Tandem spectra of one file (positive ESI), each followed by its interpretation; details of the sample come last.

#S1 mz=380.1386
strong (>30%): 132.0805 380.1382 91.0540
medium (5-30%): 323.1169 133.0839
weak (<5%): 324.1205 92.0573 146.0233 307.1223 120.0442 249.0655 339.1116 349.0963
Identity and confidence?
[M+H]+ of C24H17N3O2, probably Benzomalvin B, CN1C(=O)c2ccccc2-n2c(nc3ccccc3c2=O)C1=Cc1ccccc1. (p = 0.73). It comes off at 310 s.
Structure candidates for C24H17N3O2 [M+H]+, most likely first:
- Benzomalvin B, CN1C(=O)c2ccccc2-n2c(nc3ccccc3c2=O)C1=Cc1ccccc1 (73%)
- other (27%)
Peak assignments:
- 91.0540: C7H7+ benzyl/tropylium
- 132.0805: C9H10N+
- 323.1169: C22H15N2O+ (C2H3NO lost)
- 380.1382: C24H18N3O2+ precursor

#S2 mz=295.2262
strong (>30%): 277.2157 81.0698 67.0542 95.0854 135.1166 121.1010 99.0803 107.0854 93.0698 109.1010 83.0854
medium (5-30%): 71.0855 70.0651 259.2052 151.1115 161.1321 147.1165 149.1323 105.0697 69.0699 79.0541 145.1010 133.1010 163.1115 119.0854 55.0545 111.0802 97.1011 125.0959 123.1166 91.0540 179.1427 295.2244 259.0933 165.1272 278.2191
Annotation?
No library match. No confident formula. Precursor loses H2O to 277.2157, 2 H2O to 259.2052. Fragments with one fitting formula: 165.1272 C11H17O+, 163.1115 C11H15O+, 161.1321 C12H17+, 151.1115 C10H15O+, 149.1323 C11H17+, 147.1165 C11H15+, 135.1166 C10H15+, 133.1010 C10H13+, 125.0959 C8H13O+, 123.1166 C9H15+, 121.1010 C9H13+, 119.0854 C9H11+, 111.0802 C7H11O+, 109.1010 C8H13+, 107.0854 C8H11+, 105.0697 C8H9+, 99.0803 C6H11O+, 97.1011 C7H13+, 95.0854 C7H11+, 93.0698 C7H9+, 91.0540 C7H7+, 83.0854 C6H11+, 81.0698 C6H9+, 79.0541 C6H7+, 71.0855 C5H11+, 70.0651 C4H8N+, 69.0699 C5H9+, 67.0542 C5H7+, 55.0545 C4H7+. It comes off at 314 s.

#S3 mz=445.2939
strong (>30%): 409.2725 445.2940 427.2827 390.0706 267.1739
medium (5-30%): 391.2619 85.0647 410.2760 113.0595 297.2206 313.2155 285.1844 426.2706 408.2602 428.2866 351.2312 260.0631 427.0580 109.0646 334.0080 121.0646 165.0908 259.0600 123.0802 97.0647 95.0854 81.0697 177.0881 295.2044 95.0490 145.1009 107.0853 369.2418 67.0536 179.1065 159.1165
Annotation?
Likely formula C27H40O5 ([M+H]+, ion C27H41O5+). (p = 0.85). It comes off at 318 s.
Peak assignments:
- 67.0536: C5H7+
- 81.0697: C6H9+
- 85.0647: C5H9O+
- 95.0490: C6H7O+
- 95.0854: C7H11+
- 97.0647: C6H9O+
- 107.0853: C8H11+
- 109.0646: C7H9O+
- 113.0595: C6H9O2+
- 121.0646: C8H9O+
- 123.0802: C8H11O+
- 145.1009: C11H13+
- 159.1165: C12H15+
- 165.0908: C10H13O2+
- 179.1065: C11H15O2+
- 267.1739: C19H23O+ (C8H18O4 lost)
- 285.1844: C19H25O2+ (C8H16O3 lost)
- 295.2044: C21H27O+ (C6H14O4 lost)
- 297.2206: C21H29O+ (C6H12O4 lost)
- 313.2155: C21H29O2+ (C6H12O3 lost)
- 351.2312: C24H31O2+ (C3H10O3 lost)
- 369.2418: C24H33O3+ (C3H8O2 lost)
- 391.2619: C27H35O2+ (3 H2O lost)
- 409.2725: C27H37O3+ (2 H2O lost)
- 427.2827: C27H39O4+ (H2O lost)
- 445.2940: C27H41O5+ precursor

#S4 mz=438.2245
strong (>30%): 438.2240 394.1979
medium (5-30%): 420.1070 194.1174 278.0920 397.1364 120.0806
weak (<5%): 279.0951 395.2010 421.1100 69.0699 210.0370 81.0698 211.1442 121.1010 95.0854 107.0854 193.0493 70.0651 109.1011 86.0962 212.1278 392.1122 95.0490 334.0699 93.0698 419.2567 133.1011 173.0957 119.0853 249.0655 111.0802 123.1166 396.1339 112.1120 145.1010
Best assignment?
Likely formula C24H33NO5 ([M+Na]+, ion C24H33NNaO5+). A better scan would help confirm this. (p = 0.87). It comes off at 318 s.
Peak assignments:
- 69.0699: C5H9+
- 70.0651: C4H8N+
- 81.0698: C6H9+
- 86.0962: C5H12N+
- 93.0698: C7H9+
- 95.0490: C6H7O+
- 95.0854: C7H11+
- 107.0854: C8H11+
- 109.1011: C8H13+
- 111.0802: C7H11O+
- 112.1120: C7H14N+
- 119.0853: C9H11+
- 120.0806: C8H10N+
- 121.1010: C9H13+
- 123.1166: C9H15+
- 133.1011: C10H13+
- 145.1010: C11H13+
- 173.0957: C12H13O+
- 193.0493: C10H9O4+
- 194.1174: C11H16NO2+
- 210.0370: C7H9NNaO5+
- 212.1278: C11H18NO3+
- 394.1979: C22H29NNaO4+ (C2H4O lost)
- 438.2240: C24H33NNaO5+ precursor

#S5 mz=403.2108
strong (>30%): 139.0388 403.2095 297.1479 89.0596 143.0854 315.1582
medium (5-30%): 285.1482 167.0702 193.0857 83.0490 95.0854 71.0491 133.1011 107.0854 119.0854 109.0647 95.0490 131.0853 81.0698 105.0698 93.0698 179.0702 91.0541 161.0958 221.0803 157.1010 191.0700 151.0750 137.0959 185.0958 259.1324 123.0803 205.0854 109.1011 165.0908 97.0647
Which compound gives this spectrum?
[M+H]+ of C23H30O6; probably Citreoviridin, COc1cc(=O)oc(C=CC=CC=CC(C)=CC2(C)OC(C)C(C)(O)C2O)c1C or a near isomer. (p = 0.84). It comes off at 322 s.
Structure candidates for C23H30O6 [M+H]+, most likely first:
- Citreoviridin, COc1cc(=O)oc(C=CC=CC=CC(C)=CC2(C)OC(C)C(C)(O)C2O)c1C (49%)
- Citreoviridin 1b, COc1cc(C=CC=CC=CC(C)=CC2(C)OC(C)C(C)(O)C2O)oc(=O)c1C (24%)
- other (27%)
Peak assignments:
- 71.0491: C4H7O+
- 81.0698: C6H9+
- 83.0490: C5H7O+
- 91.0541: C7H7+
- 93.0698: C7H9+
- 95.0490: C6H7O+
- 95.0854: C7H11+
- 97.0647: C6H9O+
- 105.0698: C8H9+
- 107.0854: C8H11+
- 109.0647: C7H9O+
- 109.1011: C8H13+
- 119.0854: C9H11+
- 123.0803: C8H11O+
- 131.0853: C10H11+
- 133.1011: C10H13+
- 137.0959: C9H13O+
- 139.0388: C7H7O3+
- 143.0854: C11H11+
- 151.0750: C9H11O2+
- 157.1010: C12H13+
- 161.0958: C11H13O+
- 165.0908: C10H13O2+
- 167.0702: C9H11O3+
- 179.0702: C10H11O3+
- 185.0958: C13H13O+
- 191.0700: C11H11O3+
- 193.0857: C11H13O3+
- 205.0854: C12H13O3+ (C11H18O3 lost)
- 221.0803: C12H13O4+ (C11H18O2 lost)
- 259.1324: C16H19O3+ (C7H12O3 lost)
- 285.1482: C18H21O3+ (C5H10O3 lost)
- 297.1479: C19H21O3+ (C4H10O3 lost)
- 315.1582: C19H23O4+ (C4H8O2 lost)
- 403.2095: C23H31O6+ precursor

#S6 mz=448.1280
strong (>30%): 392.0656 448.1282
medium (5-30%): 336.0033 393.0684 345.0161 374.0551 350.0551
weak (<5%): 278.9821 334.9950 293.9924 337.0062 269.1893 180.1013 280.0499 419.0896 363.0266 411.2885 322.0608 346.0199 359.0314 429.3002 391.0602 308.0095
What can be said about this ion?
Likely metal adduct ion. (p = 0.50). It comes off at 323 s.

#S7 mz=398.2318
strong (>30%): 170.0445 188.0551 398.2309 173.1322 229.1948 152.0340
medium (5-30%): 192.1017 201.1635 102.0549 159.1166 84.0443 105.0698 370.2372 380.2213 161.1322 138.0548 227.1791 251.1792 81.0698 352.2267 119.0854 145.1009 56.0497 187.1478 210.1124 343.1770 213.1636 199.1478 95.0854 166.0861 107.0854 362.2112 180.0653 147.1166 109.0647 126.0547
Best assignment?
Likely formula C24H31NO4 ([M+H]+, ion C24H32NO4+). (p = 0.81). It comes off at 324 s.
Structure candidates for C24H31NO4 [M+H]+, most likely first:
- CC=CC=CC1C=CC2CC(C)C=CC2C1(C)C(O)=C1C(=O)NC(C(C)O)C1=O (in silico) (5%)
- Altercrasin E, CC=CC1C=C2C=CC3CC(C)CCC3C2(C)C(=O)C12C(=O)NC(C(C)O)C2=O (5%)
- other (90%)
Peak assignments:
- 56.0497: C3H6N+
- 81.0698: C6H9+
- 84.0443: C4H6NO+
- 95.0854: C7H11+
- 102.0549: C4H8NO2+
- 105.0698: C8H9+
- 107.0854: C8H11+
- 109.0647: C7H9O+
- 119.0854: C9H11+
- 126.0547: C6H8NO2+
- 138.0548: C7H8NO2+
- 145.1009: C11H13+
- 147.1166: C11H15+
- 152.0340: C7H6NO3+
- 159.1166: C12H15+
- 161.1322: C12H17+
- 166.0861: C9H12NO2+
- 170.0445: C7H8NO4+
- 173.1322: C13H17+
- 180.0653: C9H10NO3+
- 187.1478: C14H19+
- 192.1017: C11H14NO2+
- 199.1478: C15H19+ (C9H13NO4 lost)
- 201.1635: C15H21+ (C9H11NO4 lost)
- 210.1124: C11H16NO3+ (C13H16O lost)
- 213.1636: C16H21+ (C8H11NO4 lost)
- 227.1791: C17H23+ (C7H9NO4 lost)
- 229.1948: C17H25+ (C7H7NO4 lost)
- 251.1792: C19H23+ (C5H9NO4 lost)
- 343.1770: C20H25NO4+•
- 352.2267: C23H30NO2+ (CH2O2 lost)
- 362.2112: C24H28NO2+ (2 H2O lost)
- 370.2372: C23H32NO3+ (CO lost)
- 380.2213: C24H30NO3+ (H2O lost)
- 398.2309: C24H32NO4+ precursor

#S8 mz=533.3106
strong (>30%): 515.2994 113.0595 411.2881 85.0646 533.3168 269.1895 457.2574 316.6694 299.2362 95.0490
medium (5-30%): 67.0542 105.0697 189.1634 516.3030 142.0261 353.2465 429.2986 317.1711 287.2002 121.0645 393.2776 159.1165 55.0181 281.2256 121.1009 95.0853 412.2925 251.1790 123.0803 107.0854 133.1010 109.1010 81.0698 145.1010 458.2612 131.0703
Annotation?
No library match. Tentative formulas, best first: C30H45O8+, score 0.84; C31H41N4O4+, score 0.10. Assuming C30H45O8+: peaks explained: 515.2994 C30H43O7+, 457.2574 C27H37O6+, 429.2986 C27H41O4+, 411.2881 C27H39O3+, 393.2776 C27H37O2+, 353.2465 C24H33O2+, 299.2362 C21H31O+, 287.2002 C19H27O2+, 281.2256 C21H29+, 269.1895 C19H25O+, 251.1790 C19H23+, 189.1634 C14H21+, 159.1165 C12H15+, 145.1010 C11H13+, 133.1010 C10H13+, 131.0703 C6H11O3+, 123.0803 C8H11O+, 121.1009 C9H13+, 121.0645 C8H9O+, 113.0595 C6H9O2+, 109.1010 C8H13+, 107.0854 C8H11+, 105.0697 C8H9+, 95.0853 C7H11+, 95.0490 C6H7O+, 85.0646 C5H9O+, 81.0698 C6H9+, 67.0542 C5H7+, 55.0181 C3H3O+. Precursor loses H2O to 515.2994, C6H12O6 to 353.2465. It comes off at 327 s.

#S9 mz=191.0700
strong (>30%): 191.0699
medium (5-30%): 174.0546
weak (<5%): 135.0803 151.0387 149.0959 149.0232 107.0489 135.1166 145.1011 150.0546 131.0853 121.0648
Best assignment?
Reads as calcium adduct ion (CaC5H15N2O3+). (p = 0.74). It comes off at 330 s.

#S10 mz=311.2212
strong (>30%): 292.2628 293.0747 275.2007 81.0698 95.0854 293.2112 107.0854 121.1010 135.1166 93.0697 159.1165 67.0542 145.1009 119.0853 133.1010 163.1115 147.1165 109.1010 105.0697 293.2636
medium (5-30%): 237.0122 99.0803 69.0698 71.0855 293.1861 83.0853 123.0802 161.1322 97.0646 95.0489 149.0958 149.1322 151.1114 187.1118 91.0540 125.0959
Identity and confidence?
Composition C18H31O4+; not identified further. (p = 0.99). It comes off at 334 s.
Peak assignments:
- 67.0542: C5H7+
- 69.0698: C5H9+
- 71.0855: C5H11+
- 81.0698: C6H9+
- 83.0853: C6H11+
- 91.0540: C7H7+
- 93.0697: C7H9+
- 95.0489: C6H7O+
- 95.0854: C7H11+
- 97.0646: C6H9O+
- 99.0803: C6H11O+
- 105.0697: C8H9+
- 107.0854: C8H11+
- 109.1010: C8H13+
- 119.0853: C9H11+ (C9H20O4 lost)
- 121.1010: C9H13+ (C9H18O4 lost)
- 123.0802: C8H11O+ (C10H20O3 lost)
- 125.0959: C8H13O+ (C10H18O3 lost)
- 133.1010: C10H13+ (C8H18O4 lost)
- 135.1166: C10H15+ (C8H16O4 lost)
- 145.1009: C11H13+ (C7H18O4 lost)
- 147.1165: C11H15+ (C7H16O4 lost)
- 149.0958: C10H13O+ (C8H18O3 lost)
- 149.1322: C11H17+ (C7H14O4 lost)
- 151.1114: C10H15O+ (C8H16O3 lost)
- 159.1165: C12H15+ (C6H16O4 lost)
- 161.1322: C12H17+ (C6H14O4 lost)
- 163.1115: C11H15O+ (C7H16O3 lost)
- 275.2007: C18H27O2+ (2 H2O lost)
- 293.2112: C18H29O3+ (H2O lost)

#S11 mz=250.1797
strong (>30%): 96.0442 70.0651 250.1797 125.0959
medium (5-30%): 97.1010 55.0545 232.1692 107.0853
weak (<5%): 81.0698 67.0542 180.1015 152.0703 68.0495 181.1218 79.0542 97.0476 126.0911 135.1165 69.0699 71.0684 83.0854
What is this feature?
Tentatively 1-(2,3-dihydro-1H-pyrrol-1-yl)-2-methyldec-8-ene-1,3-dione, CC=CCCCCC(=O)C(C)C(=O)N1C=CCC1 (C15H23NO2, [M+H]+). (p = 0.51). It comes off at 334 s.
Structure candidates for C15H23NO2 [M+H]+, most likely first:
- 1-(2,3-dihydro-1H-pyrrol-1-yl)-2-methyldec-8-ene-1,3-dione, CC=CCCCCC(=O)C(C)C(=O)N1C=CCC1 (51%)
- other (49%)
Peak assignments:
- 55.0545: C4H7+ (C11H17NO2 lost)
- 67.0542: C5H7+ (C10H17NO2 lost)
- 70.0651: C4H8N+ (C11H16O2 lost)
- 81.0698: C6H9+ (C9H15NO2 lost)
- 96.0442: C5H6NO+ (C10H18O lost)
- 97.1010: C7H13+ (C8H11NO2 lost)
- 107.0853: C8H11+ (C7H13NO2 lost)
- 125.0959: C8H13O+ (C7H11NO lost)
- 180.1015: C10H14NO2+ (C5H10 lost)
- 232.1692: C15H22NO+ (H2O lost)
- 250.1797: C15H24NO2+ precursor

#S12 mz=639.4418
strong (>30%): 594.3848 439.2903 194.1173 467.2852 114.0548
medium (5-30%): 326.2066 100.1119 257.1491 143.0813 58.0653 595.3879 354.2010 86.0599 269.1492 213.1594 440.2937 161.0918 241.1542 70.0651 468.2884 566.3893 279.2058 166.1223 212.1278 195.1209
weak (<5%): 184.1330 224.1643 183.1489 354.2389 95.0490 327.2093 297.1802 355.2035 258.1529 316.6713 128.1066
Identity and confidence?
Tentatively Homodestcardin, CCC(C)C1NC(=O)C2C(C)CCN2C(=O)C(CC(C)C)OC(=O)CCNC(=O)C(C)N(C)C(=O)C(C(C)CC)N(C)C1=O or a related isomer (C32H55N5O7, [M+NH4]+). (p = 0.50). It comes off at 343 s.
Peak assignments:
- 58.0653: C3H8N+
- 70.0651: C4H8N+
- 86.0599: C4H8NO+
- 100.1119: C6H14N+
- 114.0548: C5H8NO2+
- 143.0813: C6H11N2O2+
- 161.0918: C6H13N2O3+
- 166.1223: C10H16NO+
- 184.1330: C10H18NO2+
- 194.1173: C11H16NO2+
- 212.1278: C11H18NO3+
- 213.1594: C11H21N2O2+
- 224.1643: C13H22NO2+
- 241.1542: C12H21N2O3+
- 257.1491: C12H21N2O4+
- 269.1492: C13H21N2O4+
- 279.2058: C16H27N2O2+
- 326.2066: C16H28N3O4+
- 354.2010: C17H28N3O5+
- 439.2903: C22H39N4O5+
- 467.2852: C23H39N4O6+ (C9H20N2O lost)
- 566.3893: C29H52N5O6+ (C3H7NO lost)
- 594.3848: C30H52N5O7+ (C2H7N lost)

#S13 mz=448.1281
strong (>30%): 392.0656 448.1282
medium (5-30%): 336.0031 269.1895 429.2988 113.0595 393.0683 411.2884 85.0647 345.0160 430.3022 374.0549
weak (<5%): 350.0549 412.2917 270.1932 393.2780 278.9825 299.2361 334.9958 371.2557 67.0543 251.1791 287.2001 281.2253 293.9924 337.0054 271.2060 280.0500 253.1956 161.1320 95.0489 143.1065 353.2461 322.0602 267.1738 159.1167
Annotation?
Likely metal adduct ion. (p = 0.50). It comes off at 344 s.

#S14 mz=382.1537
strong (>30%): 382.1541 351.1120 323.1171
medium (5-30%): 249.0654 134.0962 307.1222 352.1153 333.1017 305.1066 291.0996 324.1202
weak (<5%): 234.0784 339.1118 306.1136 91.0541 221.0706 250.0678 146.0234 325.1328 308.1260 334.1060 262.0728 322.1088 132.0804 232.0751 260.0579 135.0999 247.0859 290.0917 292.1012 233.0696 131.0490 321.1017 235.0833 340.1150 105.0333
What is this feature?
[M+H]+ of C24H19N3O2, probably Benzomalvin-A, CN1C(=O)c2ccccc2-n2c(nc3ccccc3c2=O)C1Cc1ccccc1. (p = 0.87). It comes off at 346 s.
Structure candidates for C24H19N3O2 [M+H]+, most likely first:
- Benzomalvin-A, CN1C(=O)c2ccccc2-n2c(nc3ccccc3c2=O)C1Cc1ccccc1 (87%)
- other (13%)
Peak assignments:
- 91.0541: C7H7+ benzyl/tropylium
- 134.0962: C9H12N+
- 221.0706: C14H9N2O+ (C10H11NO lost)
- 234.0784: C15H10N2O+•
- 249.0654: C15H9N2O2+ (C9H11N lost)
- 291.0996: C17H13N3O2+•
- 305.1066: C22H13N2+ (C2H7NO2 lost)
- 307.1222: C22H15N2+ (C2H5NO2 lost)
- 323.1171: C22H15N2O+ (C2H5NO lost)
- 333.1017: C23H13N2O+ (CH7NO lost)
- 339.1118: C22H15N2O2+ (C2H5N lost)
- 351.1120: C23H15N2O2+ (CH5N lost)
- 382.1541: C24H20N3O2+ precursor

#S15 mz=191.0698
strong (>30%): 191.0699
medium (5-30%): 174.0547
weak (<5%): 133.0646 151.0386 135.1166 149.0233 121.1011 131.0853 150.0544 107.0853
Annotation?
Composition C11H11O3+; not identified further. May be an in-source fragment. It comes off at 352 s.

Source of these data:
Mass spectrometer: Q Exactive
Sample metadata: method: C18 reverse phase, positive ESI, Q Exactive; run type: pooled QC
Title: Chemical and Genetic Fungal Diversity
